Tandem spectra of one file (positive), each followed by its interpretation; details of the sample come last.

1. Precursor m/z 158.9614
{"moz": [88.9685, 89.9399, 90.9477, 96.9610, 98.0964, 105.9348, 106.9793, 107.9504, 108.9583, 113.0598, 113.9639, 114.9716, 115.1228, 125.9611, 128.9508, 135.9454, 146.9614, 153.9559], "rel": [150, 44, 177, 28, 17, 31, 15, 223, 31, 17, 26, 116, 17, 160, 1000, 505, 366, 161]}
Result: Reads as inorganic or metal-containing ion. Confidence 0.80. RT = 0.5 min

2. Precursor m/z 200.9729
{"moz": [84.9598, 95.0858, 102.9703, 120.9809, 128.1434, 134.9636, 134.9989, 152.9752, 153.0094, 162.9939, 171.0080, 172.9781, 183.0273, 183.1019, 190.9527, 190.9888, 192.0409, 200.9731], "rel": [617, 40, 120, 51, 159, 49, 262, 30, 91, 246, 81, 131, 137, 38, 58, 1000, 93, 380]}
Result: Probably not a sample metabolite as such: calcium adduct ion, CaC8H3NO3+. Confidence 0.93. RT = 0.6 min

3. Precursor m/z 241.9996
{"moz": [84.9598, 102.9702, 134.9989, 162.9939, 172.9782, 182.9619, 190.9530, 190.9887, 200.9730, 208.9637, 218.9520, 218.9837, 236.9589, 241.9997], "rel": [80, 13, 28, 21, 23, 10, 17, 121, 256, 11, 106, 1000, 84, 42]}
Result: Reads as inorganic or metal-containing ion. Confidence 0.80. RT = 0.6 min

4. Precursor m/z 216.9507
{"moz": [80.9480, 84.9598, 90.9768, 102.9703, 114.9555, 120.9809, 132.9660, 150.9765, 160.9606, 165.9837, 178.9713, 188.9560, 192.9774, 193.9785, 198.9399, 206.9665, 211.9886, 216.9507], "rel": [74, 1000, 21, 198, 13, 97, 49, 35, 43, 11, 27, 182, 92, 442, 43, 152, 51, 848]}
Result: Reads as inorganic or metal-containing ion. Confidence 0.80. RT = 0.6 min

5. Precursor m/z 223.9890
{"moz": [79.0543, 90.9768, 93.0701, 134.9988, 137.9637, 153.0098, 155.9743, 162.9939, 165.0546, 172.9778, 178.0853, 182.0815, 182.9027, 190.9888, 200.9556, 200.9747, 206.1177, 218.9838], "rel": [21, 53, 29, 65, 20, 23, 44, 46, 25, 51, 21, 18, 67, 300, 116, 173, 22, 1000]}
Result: Reads as metal adduct ion. Confidence 0.58. RT = 0.6 min

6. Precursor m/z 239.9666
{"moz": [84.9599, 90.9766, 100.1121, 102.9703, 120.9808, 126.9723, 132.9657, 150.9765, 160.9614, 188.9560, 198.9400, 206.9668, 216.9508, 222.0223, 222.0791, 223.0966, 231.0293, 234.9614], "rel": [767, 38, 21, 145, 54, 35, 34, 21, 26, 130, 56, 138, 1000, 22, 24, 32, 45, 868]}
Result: Reads as inorganic or metal-containing ion. Confidence 0.80. RT = 0.6 min

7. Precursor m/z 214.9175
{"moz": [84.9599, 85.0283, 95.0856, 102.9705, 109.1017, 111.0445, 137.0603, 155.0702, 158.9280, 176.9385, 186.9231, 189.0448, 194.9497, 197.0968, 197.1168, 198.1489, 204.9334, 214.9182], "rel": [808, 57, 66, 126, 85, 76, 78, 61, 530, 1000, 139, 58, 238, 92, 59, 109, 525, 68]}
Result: Reads as inorganic or metal-containing ion. Confidence 0.80. RT = 0.6 min

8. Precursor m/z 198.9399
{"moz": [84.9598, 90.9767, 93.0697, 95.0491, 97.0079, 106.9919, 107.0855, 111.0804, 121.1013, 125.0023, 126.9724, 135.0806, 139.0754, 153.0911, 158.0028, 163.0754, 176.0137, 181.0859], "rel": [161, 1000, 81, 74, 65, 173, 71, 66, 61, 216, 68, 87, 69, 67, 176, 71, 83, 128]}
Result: Reads as inorganic or metal-containing ion. This scan alone may not settle the call. Confidence 0.78. RT = 0.6 min

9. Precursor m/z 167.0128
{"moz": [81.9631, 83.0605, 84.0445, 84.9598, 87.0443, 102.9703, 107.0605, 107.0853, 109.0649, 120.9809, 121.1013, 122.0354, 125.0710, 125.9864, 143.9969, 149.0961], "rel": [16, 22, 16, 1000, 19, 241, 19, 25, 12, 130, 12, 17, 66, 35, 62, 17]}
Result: Reads as inorganic or metal-containing ion. Confidence 0.80. RT = 0.6 min

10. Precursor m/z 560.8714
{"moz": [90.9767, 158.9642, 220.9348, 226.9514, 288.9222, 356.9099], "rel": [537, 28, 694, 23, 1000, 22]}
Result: Reads as inorganic or metal-containing ion. Confidence 0.80. RT = 0.6 min

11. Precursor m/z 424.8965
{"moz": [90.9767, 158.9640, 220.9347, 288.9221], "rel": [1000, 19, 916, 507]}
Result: Reads as inorganic or metal-containing ion. This scan alone may not settle the call. Confidence 0.78. RT = 0.6 min

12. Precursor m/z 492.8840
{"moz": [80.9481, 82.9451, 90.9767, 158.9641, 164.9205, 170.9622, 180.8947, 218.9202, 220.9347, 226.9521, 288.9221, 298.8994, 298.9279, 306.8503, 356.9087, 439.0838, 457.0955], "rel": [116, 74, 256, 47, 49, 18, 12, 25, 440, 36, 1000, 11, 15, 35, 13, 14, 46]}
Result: Reads as inorganic or metal-containing ion. Confidence 0.80. RT = 0.6 min

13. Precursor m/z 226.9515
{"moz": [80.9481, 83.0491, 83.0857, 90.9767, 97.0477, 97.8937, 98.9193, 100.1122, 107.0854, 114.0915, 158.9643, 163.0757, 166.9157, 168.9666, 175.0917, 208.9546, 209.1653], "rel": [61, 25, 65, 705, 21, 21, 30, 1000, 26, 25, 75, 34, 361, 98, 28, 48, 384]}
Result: Probably not a sample metabolite as such: salt cluster ion, C3H3O6Na4+. This scan alone may not settle the call. Confidence 0.95. RT = 0.6 min

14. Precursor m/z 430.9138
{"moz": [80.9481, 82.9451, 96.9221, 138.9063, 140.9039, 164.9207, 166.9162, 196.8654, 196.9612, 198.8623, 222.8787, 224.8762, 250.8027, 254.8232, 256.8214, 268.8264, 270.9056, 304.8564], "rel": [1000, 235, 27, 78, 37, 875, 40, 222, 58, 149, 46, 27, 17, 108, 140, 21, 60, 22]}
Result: Reads as inorganic or metal-containing ion. Confidence 0.80. RT = 0.6 min

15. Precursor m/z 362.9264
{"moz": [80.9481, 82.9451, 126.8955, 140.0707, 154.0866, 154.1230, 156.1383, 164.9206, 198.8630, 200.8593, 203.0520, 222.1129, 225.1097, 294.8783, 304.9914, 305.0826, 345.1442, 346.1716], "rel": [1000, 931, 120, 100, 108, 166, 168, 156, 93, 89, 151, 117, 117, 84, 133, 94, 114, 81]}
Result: Reads as inorganic or metal-containing ion. Confidence 0.80. RT = 0.6 min

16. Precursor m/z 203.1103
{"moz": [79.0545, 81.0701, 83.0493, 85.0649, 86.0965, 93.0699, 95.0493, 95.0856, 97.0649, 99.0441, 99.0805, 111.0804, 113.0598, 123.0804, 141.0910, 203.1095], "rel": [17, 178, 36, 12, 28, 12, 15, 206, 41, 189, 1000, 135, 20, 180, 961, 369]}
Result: Ion formula probably C10H19O2S+. Confidence 0.59. RT = 0.6 min.
Annotated peaks: 203.1095: C10H19O2S+ (precursor) | 141.0910: C8H13O2+ loss of C2H6S | 123.0804: C8H11O+ loss of C2H8OS | 111.0804: C7H11O+ loss of C3H8OS | 99.0805: C6H11O+ | 99.0441: C5H7O2+ | 97.0649: C6H9O+ | 95.0856: C7H11+ | 81.0701: C6H9+

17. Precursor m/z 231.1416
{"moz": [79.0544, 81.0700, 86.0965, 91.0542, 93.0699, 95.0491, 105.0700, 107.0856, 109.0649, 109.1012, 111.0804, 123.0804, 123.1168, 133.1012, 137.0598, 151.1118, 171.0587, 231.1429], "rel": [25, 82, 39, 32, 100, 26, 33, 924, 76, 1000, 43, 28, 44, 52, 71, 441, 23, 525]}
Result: Ion formula probably C12H23O2S+. This scan alone may not settle the call. Confidence 0.90. RT = 0.7 min.
Annotated peaks: 231.1429: C12H23O2S+ (precursor) | 151.1118: C10H15O+ loss of C2H8OS | 133.1012: C10H13+ loss of C2H10O2S | 123.1168: C9H15+ | 111.0804: C7H11O+ | 109.1012: C8H13+ | 109.0649: C7H9O+ | 107.0856: C8H11+ | 93.0699: C7H9+ | 81.0700: C6H9+

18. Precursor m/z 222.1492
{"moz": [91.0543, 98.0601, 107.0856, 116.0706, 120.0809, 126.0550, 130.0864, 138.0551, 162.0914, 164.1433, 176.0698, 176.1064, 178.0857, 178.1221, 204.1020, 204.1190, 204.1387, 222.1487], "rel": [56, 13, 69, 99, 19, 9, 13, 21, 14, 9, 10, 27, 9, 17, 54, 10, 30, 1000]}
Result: Ion formula probably C13H20NO2+. Confidence 0.88. RT = 0.7 min.
Annotated peaks: 222.1487: C13H20NO2+ (precursor) | 204.1387: C13H18NO+ loss of H2O | 178.1221: C11H16NO+ loss of C2H4O | 178.0857: C10H12NO2+ loss of C3H8 | 176.1064: C11H14NO+ loss of C2H6O | 164.1433: C11H18N+ loss of C2H2O2 | 162.0914: C10H12NO+ loss of C3H8O | 138.0551: C7H8NO2+ loss of C6H12 | 130.0864: C6H12NO2+ loss of C7H8 | 126.0550: C6H8NO2+ loss of C7H12 | 120.0809: C8H10N+ | 116.0706: C5H10NO2+ | 107.0856: C8H11+ | 98.0601: C5H8NO+ | 91.0543: C7H7+

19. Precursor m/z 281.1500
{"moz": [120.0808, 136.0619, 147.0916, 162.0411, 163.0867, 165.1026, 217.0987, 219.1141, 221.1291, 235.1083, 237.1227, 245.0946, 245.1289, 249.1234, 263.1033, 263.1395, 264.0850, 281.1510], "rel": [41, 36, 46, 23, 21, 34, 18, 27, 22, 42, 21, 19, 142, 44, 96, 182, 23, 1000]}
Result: Composition C14H21N2O4+; not identified further. This scan alone may not settle the call. Confidence 0.91. RT = 0.7 min.
Annotated peaks: 281.1510: C14H21N2O4+ (precursor) | 263.1395: C14H19N2O3+ loss of H2O | 249.1234: C13H17N2O3+ loss of CH4O | 245.1289: C14H17N2O2+ loss of 2 H2O | 237.1227: C12H17N2O3+ loss of C2H4O | 235.1083: C12H15N2O3+ loss of C2H6O | 221.1291: C12H17N2O2+ loss of C2H4O2 | 165.1026: C9H13N2O+ | 163.0867: C9H11N2O+ | 147.0916: C9H11N2+ | 120.0808: C8H10N+

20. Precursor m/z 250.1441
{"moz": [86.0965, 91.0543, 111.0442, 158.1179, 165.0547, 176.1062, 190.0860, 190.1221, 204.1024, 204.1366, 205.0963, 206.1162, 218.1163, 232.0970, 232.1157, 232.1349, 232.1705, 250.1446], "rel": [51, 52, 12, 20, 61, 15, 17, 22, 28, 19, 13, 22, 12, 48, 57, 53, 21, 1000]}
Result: Ion formula probably C14H20NO3+. Confidence 0.59. RT = 0.7 min.
Annotated peaks: 250.1446: C14H20NO3+ (precursor) | 204.1024: C12H14NO2+ loss of C2H6O | 190.1221: C12H16NO+ loss of C2H4O2 | 190.0860: C11H12NO2+ loss of C3H8O | 176.1062: C11H14NO+ loss of C3H6O2 | 165.0547: C9H9O3+ loss of C5H11N | 158.1179: C8H16NO2+ loss of C6H4O | 111.0442: C6H7O2+ | 91.0543: C7H7+ | 86.0965: C5H12N+

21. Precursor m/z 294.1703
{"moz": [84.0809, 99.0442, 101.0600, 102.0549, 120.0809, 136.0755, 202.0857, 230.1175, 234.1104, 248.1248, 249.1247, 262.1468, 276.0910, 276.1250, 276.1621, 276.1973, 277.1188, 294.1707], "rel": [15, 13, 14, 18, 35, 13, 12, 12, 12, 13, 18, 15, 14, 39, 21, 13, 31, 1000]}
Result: Composition C16H24NO4+; not identified further. Confidence 1.00. RT = 0.7 min.
Annotated peaks: 294.1707: C16H24NO4+ (precursor) | 230.1175: C14H16NO2+ loss of C2H8O2 | 136.0755: C8H10NO+ | 120.0809: C8H10N+ | 102.0549: C4H8NO2+ | 101.0600: C5H9O2+ | 99.0442: C5H7O2+ | 84.0809: C5H10N+

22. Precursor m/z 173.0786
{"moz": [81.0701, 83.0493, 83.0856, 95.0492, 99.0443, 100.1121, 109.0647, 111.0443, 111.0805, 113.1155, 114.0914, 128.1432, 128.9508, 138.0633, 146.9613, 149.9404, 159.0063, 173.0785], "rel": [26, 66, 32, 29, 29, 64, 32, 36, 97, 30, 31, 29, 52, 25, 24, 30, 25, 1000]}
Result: Fragments with one fitting formula: 99.0443 C5H7O2+. Formula: undetermined. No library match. RT = 0.7 min

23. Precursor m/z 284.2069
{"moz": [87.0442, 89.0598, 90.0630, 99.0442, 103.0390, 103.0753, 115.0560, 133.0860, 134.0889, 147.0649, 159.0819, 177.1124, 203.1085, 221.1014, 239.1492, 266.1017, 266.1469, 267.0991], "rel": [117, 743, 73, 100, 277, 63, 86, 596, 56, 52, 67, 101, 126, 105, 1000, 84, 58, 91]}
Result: Ion C12H30NO6+, likely [M+NH4]+ of C12H26O6; structure open. Confidence 0.88. RT = 0.7 min.
Annotated peaks: 239.1492: C10H23O6+ loss of C2H7N | 147.0649: C6H11O4+ | 133.0860: C6H13O3+ | 103.0753: C5H11O2+ | 103.0390: C4H7O3+ | 99.0442: C5H7O2+ | 89.0598: C4H9O2+ | 87.0442: C4H7O2+

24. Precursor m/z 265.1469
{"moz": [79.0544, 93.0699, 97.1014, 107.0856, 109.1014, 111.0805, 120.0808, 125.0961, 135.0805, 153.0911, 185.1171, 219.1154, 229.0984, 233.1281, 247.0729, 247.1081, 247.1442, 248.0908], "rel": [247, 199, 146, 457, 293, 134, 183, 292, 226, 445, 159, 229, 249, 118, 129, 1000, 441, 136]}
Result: Fragments with one fitting formula: 120.0808 C8H10N+, 109.1014 C8H13+, 107.0856 C8H11+, 97.1014 C7H13+, 93.0699 C7H9+, 79.0544 C6H7+. Formula: undetermined. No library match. RT = 0.7 min

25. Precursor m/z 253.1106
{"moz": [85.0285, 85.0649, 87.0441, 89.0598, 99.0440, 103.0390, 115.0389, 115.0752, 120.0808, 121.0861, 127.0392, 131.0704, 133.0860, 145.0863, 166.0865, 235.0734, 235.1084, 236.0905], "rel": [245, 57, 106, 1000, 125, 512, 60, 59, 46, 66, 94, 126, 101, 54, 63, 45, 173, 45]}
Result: Fragments with one fitting formula: 145.0863 C7H13O3+, 133.0860 C6H13O3+, 131.0704 C6H11O3+, 121.0861 C5H13O3+, 115.0752 C6H11O2+, 103.0390 C4H7O3+, 89.0598 C4H9O2+, 87.0441 C4H7O2+, 85.0649 C5H9O+. Tentative formulas, best first: C10H21O5S+ (78% of fragment height). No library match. RT = 0.7 min

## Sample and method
Source given for the study: environmental samples
Instrument: Q Exactive
Study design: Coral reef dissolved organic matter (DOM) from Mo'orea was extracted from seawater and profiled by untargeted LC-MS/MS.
Method: Q Exactive LC-MS/MS, PPL extract
Material: seawater DOM (PPL extract)
Setting: coral reef, Mo'orea
Title: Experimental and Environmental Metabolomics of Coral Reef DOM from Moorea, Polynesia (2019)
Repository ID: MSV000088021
